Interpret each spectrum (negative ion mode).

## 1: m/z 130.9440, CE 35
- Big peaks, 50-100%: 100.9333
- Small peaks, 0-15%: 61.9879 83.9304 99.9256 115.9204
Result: Reads as inorganic or metal-containing ion. Eluted at 10.6 min.

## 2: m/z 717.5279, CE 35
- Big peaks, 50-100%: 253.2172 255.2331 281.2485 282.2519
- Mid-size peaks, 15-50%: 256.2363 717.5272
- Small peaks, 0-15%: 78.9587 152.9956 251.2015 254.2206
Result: A weak lead: PE 34:1, C39H76NO8P, [M-H]-. The selected precursor is its M+1 isotope peak. Eluted at 10.6 min.

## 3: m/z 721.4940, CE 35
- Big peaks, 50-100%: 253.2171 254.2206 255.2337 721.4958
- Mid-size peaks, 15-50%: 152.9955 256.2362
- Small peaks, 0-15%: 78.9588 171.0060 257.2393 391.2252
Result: Composition C38H72O10P-; not identified further. The selected precursor is its M+2 isotope peak. Eluted at 10.6 min.

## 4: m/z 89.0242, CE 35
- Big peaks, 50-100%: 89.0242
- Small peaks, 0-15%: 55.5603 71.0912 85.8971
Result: Composition C3H5O3-; not identified further. May be an in-source fragment. Eluted at 10.7 min.

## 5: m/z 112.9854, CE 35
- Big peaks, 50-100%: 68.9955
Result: [M-H]- of C2HF3O2, probably Trifluoroacetic acid, O=C(O)C(F)(F)F. Likely class: Carboxylic acids and derivatives. A better scan would help confirm this. Eluted at 10.7 min.
Possible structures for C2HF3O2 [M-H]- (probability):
- Trifluoroacetic acid, O=C(O)C(F)(F)F 0.77
- not listed 0.23
Peak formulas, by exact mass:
- 68.9955: CF3- (CO2 lost)

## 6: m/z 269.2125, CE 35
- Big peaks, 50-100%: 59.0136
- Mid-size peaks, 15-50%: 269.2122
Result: Composition C16H29O3-; not identified further. A better scan would help confirm this. Eluted at 10.7 min.
Peak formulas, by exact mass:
- 269.2122: C16H29O3- (precursor)
- 59.0136: C2H3O2-

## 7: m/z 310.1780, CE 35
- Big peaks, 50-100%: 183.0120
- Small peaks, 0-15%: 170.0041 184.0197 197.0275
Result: Ion formula probably C14H29O5S-. The selected precursor is its M+1 isotope peak. Eluted at 10.7 min.

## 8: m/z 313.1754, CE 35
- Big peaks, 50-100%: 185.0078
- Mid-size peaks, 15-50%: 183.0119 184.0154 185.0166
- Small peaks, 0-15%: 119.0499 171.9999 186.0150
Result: Ion formula probably C17H27O3S-. The selected precursor is its M+2 isotope peak. The spectrum may be mixed. Eluted at 10.7 min.

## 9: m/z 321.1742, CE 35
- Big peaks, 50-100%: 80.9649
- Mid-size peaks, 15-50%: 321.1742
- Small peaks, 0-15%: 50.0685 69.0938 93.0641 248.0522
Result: Ion formula probably C15H29O5S-. Eluted at 10.7 min.
Peak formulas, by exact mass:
- 321.1742: C15H29O5S- (precursor)
- 80.9649: HO3S-

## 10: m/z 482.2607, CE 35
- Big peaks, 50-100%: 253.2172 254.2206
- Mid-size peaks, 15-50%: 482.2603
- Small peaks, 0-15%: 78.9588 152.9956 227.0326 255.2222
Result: Composition C22H42O9P-; not identified further. The selected precursor is its M+1 isotope peak. Eluted at 10.7 min.

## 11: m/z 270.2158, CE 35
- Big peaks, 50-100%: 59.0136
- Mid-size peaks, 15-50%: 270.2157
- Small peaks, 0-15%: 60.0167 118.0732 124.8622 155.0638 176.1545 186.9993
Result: Composition C16H29O3-; not identified further. The selected precursor is its M+1 isotope peak. Eluted at 10.7 min.

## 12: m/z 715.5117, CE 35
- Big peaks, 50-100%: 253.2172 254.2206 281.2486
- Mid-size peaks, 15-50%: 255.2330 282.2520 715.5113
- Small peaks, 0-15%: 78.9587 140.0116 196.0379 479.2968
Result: Lipid PE 34:2 (C39H74NO8P, [M-H]-); chains and positions are not fixed. The selected precursor is its M+1 isotope peak. Eluted at 10.7 min.

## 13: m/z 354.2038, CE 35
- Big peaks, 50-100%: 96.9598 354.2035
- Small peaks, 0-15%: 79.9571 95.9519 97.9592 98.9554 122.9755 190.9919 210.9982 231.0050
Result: Likely formula C16H34O6S ([M-H]-, ion C16H33O6S-). Likely class: Organic sulfuric acids and derivatives. The selected precursor is its M+1 isotope peak. Eluted at 10.7 min.

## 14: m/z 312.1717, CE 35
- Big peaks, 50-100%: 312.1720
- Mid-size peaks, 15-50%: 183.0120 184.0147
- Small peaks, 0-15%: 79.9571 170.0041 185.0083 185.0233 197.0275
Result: Likely formula C17H28O3S ([M-H]-, ion C17H27O3S-). The selected precursor is its M+1 isotope peak. Eluted at 10.8 min.

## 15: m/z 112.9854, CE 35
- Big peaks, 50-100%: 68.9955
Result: [M-H]- of C2HF3O2, probably Trifluoroacetic acid, O=C(O)C(F)(F)F. Likely class: Carboxylic acids and derivatives. A better scan would help confirm this. Eluted at 10.8 min.
Possible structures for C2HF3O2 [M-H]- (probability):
- Trifluoroacetic acid, O=C(O)C(F)(F)F 0.77
- not listed 0.23
Peak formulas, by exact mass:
- 68.9955: CF3- (CO2 lost)

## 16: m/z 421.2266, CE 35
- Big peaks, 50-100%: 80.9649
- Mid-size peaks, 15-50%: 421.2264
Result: [M-H]- of C20H38O7S; probably Docusate, CCCCC(CC)COC(=O)CC(C(=O)OCC(CC)CCCC)S(=O)(=O)O or a near isomer. Likely class: Fatty Acyls. A better scan would help confirm this. Eluted at 10.8 min.
Possible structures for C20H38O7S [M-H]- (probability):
- Docusate, CCCCC(CC)COC(=O)CC(C(=O)OCC(CC)CCCC)S(=O)(=O)O 0.46
- 1,4-dioctoxy-1,4-dioxobutane-2-sulfonic acid, CCCCCCCCOC(=O)CC(C(=O)OCCCCCCCC)S(=O)(=O)O 0.09
- CC(COC(=O)CC(C(=O)OCC(C)CC(C)(C)C)S(=O)(=O)O)CC(C)(C)C 0.06
- 1,4-di(octan-3-yloxy)-1,4-dioxobutane-2-sulfonic acid, CCCCCC(CC)OC(=O)CC(C(=O)OC(CC)CCCCC)S(=O)(=O)O 0.04
- 2,3-bis(2-ethylhexyl)-2-sulfobutanedioic acid, CCCCC(CC)CC(C(=O)O)C(CC(CC)CCCC)(C(=O)O)S(=O)(=O)O 0.03
- not listed 0.32
Peak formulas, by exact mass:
- 421.2264: C20H37O7S- (precursor)
- 80.9649: HO3S-

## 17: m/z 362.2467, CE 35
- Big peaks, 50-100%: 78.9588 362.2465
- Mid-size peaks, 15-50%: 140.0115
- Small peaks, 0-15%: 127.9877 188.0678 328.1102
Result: Ion formula probably C18H37NO4P-. Eluted at 10.8 min.
Peak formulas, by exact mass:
- 362.2465: C18H37NO4P- (precursor)
- 140.0115: C2H7NO4P-
- 78.9588: O3P-

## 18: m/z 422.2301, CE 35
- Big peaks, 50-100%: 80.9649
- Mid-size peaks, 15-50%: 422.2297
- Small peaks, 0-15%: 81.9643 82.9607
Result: [M-H]- of C20H38O7S; probably Docusate, CCCCC(CC)COC(=O)CC(C(=O)OCC(CC)CCCC)S(=O)(=O)O or a near isomer. Likely class: Fatty Acyls. The selected precursor is its M+1 isotope peak. Eluted at 10.8 min.

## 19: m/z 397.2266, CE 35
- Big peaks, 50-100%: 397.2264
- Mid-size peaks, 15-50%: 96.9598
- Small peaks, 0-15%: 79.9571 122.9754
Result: Tentatively 2-[2-(2-dodecoxyethoxy)ethoxy]ethyl hydrogen sulfate, CCCCCCCCCCCCOCCOCCOCCOS(=O)(=O)O or a related isomer (C18H38O7S, [M-H]-). Likely class: Organic sulfuric acids and derivatives. Eluted at 10.8 min.
Possible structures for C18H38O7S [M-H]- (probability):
- 2-[2-(2-dodecoxyethoxy)ethoxy]ethyl hydrogen sulfate, CCCCCCCCCCCCOCCOCCOCCOS(=O)(=O)O 0.59
- not listed 0.41
Peak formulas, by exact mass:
- 397.2264: C18H37O7S- (precursor)
- 122.9754: C2H3O4S-
- 96.9598: HO4S-

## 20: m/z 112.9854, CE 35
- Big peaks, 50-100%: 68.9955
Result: [M-H]- of C2HF3O2, probably Trifluoroacetic acid, O=C(O)C(F)(F)F. Likely class: Carboxylic acids and derivatives. A better scan would help confirm this. Eluted at 10.8 min.
Possible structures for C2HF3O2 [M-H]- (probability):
- Trifluoroacetic acid, O=C(O)C(F)(F)F 0.77
- not listed 0.23
Peak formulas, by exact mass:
- 68.9955: CF3- (CO2 lost)

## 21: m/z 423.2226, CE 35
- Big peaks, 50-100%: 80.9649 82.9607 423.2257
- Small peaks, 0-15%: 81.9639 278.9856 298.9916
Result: Ion formula probably C20H37O7S-. The selected precursor is its M+2 isotope peak. Eluted at 10.9 min.

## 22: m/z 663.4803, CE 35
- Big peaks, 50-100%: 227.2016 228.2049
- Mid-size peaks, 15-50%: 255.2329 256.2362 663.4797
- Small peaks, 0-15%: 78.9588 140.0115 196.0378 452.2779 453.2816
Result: Lipid PE 30:0 (C35H70NO8P, [M-H]-); chains and positions are not fixed. The selected precursor is its M+1 isotope peak. Eluted at 10.9 min.

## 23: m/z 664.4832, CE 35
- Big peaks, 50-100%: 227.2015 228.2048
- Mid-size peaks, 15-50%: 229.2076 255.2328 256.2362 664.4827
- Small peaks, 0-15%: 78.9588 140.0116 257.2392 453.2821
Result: Composition C35H69NO8P-; not identified further. The selected precursor is its M+2 isotope peak. Eluted at 10.9 min.

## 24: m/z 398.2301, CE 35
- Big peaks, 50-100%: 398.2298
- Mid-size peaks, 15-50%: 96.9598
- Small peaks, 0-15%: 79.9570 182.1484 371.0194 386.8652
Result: Composition C18H37O7S-; not identified further. Likely class: Organic sulfuric acids and derivatives. The selected precursor is its M+1 isotope peak. Eluted at 10.9 min.

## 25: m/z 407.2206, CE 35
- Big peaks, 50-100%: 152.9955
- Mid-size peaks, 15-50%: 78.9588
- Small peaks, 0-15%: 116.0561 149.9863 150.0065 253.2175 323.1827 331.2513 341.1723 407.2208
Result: A weak lead: LPA 16:1, C19H37O7P, [M-H]-. Eluted at 10.9 min.
Peak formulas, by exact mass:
- 407.2208: C19H36O7P- (precursor)
- 152.9955: C3H6O5P-
- 78.9588: O3P-

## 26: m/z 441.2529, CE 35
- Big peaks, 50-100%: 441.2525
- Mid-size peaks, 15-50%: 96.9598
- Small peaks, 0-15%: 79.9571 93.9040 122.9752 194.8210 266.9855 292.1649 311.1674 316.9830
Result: Tentatively CCCCCCCCCCCCOCCOCCOCCOCCOS(=O)(=O)O or a related isomer (C20H42O8S, [M-H]-). Likely class: Organic sulfuric acids and derivatives. Eluted at 10.9 min.
Possible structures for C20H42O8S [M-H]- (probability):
- CCCCCCCCCCCCOCCOCCOCCOCCOS(=O)(=O)O 0.57
- not listed 0.43
Peak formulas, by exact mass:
- 441.2525: C20H41O8S- (precursor)
- 122.9752: C2H3O4S-
- 96.9598: HO4S-

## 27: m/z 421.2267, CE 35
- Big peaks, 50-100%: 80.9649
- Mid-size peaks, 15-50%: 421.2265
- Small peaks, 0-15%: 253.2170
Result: Likely formula C20H38O7S ([M-H]-, ion C20H37O7S-). Likely class: Fatty Acyls. Eluted at 10.9 min.
Possible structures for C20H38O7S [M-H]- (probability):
- Docusate, CCCCC(CC)COC(=O)CC(C(=O)OCC(CC)CCCC)S(=O)(=O)O 0.21
- 1,4-dioctoxy-1,4-dioxobutane-2-sulfonic acid, CCCCCCCCOC(=O)CC(C(=O)OCCCCCCCC)S(=O)(=O)O 0.05
- not listed 0.74
Peak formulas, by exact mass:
- 421.2265: C20H37O7S- (precursor)
- 253.2170: C16H29O2-
- 80.9649: HO3S-

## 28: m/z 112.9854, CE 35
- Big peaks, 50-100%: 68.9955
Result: [M-H]- of C2HF3O2, probably Trifluoroacetic acid, O=C(O)C(F)(F)F. A better scan would help confirm this. Eluted at 10.9 min.
Possible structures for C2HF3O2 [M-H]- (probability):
- Trifluoroacetic acid, O=C(O)C(F)(F)F 0.77
- not listed 0.23
Peak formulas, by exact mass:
- 68.9955: CF3- (CO2 lost)

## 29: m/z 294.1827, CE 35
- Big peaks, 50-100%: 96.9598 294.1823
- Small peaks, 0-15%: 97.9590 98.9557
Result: Likely formula C14H30O4S ([M-H]-, ion C14H29O4S-). Likely class: Organic sulfuric acids and derivatives. The selected precursor is its M+1 isotope peak. Eluted at 11.0 min.

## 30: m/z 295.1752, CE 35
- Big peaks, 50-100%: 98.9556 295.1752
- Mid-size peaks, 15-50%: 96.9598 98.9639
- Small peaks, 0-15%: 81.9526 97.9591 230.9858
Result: Reads as inorganic or metal-containing ion. Eluted at 11.0 min.

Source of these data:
Organism: Vibrio cholerae
Acquired on: Thermo Fusion Orbitrap
Study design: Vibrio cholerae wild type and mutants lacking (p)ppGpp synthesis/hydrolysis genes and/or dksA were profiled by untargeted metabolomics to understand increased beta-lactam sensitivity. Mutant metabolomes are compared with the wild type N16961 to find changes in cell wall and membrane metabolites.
Sample: method: rp neg; strain: N16961 background; material: bacterial cells
Title: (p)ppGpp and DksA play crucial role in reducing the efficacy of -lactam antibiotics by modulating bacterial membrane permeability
